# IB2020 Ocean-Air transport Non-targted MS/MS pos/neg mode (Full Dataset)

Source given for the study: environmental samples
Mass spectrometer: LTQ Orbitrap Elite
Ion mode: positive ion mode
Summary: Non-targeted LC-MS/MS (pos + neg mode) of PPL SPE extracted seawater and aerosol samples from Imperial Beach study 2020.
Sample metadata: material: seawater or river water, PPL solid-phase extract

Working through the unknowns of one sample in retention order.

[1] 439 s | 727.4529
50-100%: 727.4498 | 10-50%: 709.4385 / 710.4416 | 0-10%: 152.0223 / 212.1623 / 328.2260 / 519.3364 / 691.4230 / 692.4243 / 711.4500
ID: Ion formula probably C41H63N2O9+. A better scan would help confirm this.

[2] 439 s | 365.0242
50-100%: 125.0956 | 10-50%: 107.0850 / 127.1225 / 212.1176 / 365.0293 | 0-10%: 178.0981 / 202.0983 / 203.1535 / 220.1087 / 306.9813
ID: Fragments with one fitting formula: 127.1225 C7H15N2+, 125.0956 C8H13O+, 107.0850 C8H11+.

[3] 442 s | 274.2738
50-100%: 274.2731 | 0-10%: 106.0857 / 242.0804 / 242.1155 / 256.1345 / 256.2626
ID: Composition C16H36NO2+; not identified further.
